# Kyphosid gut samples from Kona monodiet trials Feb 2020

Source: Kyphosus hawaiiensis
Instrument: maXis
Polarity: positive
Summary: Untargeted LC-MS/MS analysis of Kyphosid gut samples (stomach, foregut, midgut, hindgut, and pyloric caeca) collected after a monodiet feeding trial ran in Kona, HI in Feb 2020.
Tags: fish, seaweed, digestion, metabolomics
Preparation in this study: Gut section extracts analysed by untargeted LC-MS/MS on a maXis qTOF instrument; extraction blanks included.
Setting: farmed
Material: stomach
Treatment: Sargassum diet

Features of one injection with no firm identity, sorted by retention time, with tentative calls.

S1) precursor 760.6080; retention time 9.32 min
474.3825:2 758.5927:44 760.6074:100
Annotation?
Best ion formula, uncertain: C46H82NO7+. A better scan would help confirm this.

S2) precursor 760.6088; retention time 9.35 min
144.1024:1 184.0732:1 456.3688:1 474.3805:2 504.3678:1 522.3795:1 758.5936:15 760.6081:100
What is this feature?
Best ion formula, uncertain: C46H82NO7+. A better scan would help confirm this.

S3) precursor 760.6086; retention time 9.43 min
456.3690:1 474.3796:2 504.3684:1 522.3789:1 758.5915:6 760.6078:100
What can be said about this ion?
Best ion formula, uncertain: C46H82NO7+. A better scan would help confirm this.

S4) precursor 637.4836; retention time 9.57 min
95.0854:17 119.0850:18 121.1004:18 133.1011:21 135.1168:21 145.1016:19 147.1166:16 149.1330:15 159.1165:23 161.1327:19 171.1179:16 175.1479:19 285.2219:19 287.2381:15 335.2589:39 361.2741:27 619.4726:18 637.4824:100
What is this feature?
Likely formula C41H64O5 ([M+H]+, ion C41H65O5+). Class: Glycerolipids. Confidence 0.88.
Peak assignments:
m/z 95.0854 C7H11+
m/z 119.0850 C9H11+
m/z 121.1004 C9H13+
m/z 133.1011 C10H13+
m/z 135.1168 C10H15+
m/z 145.1016 C11H13+
m/z 147.1166 C11H15+
m/z 149.1330 C11H17+
m/z 159.1165 C12H15+
m/z 161.1327 C12H17+
m/z 171.1179 C13H15+
m/z 175.1479 C13H19+
m/z 285.2219 C20H29O+
m/z 287.2381 C20H31O+
m/z 335.2589 C21H35O3+
m/z 361.2741 C23H37O3+
m/z 619.4726 C41H63O4+
m/z 637.4824 C41H65O5+ precursor

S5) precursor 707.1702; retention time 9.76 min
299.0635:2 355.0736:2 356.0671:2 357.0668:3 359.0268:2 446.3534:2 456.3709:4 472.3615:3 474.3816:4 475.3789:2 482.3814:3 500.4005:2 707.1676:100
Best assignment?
Reads as siloxane background ion. A better scan would help confirm this. Confidence 0.93.

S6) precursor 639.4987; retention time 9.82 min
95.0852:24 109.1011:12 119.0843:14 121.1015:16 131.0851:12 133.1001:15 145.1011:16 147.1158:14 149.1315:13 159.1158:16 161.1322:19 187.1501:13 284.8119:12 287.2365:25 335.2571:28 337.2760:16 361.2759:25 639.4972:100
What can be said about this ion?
Best ion formula, uncertain: C41H67O5+.

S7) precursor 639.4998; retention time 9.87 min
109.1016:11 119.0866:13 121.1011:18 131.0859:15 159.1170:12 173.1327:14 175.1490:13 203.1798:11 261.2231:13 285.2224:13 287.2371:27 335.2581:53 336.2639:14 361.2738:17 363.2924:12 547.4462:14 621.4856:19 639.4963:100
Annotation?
Likely formula C41H66O5 ([M+H]+, ion C41H67O5+). Class: Glycerolipids. Confidence 0.98.
Peak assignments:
m/z 109.1016 C8H13+
m/z 121.1011 C9H13+
m/z 131.0859 C10H11+
m/z 159.1170 C12H15+
m/z 173.1327 C13H17+
m/z 175.1490 C13H19+
m/z 203.1798 C15H23+
m/z 285.2224 C20H29O+
m/z 287.2371 C20H31O+
m/z 335.2581 C21H35O3+
m/z 361.2738 C23H37O3+
m/z 621.4856 C41H65O4+
m/z 639.4963 C41H67O5+ precursor

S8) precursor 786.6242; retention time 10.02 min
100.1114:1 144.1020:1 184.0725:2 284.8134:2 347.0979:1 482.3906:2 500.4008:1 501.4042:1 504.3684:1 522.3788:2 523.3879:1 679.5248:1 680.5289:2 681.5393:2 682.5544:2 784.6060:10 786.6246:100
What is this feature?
By mass alone: 144.1020 C7H14NO2+, 100.1114 C6H14N+.
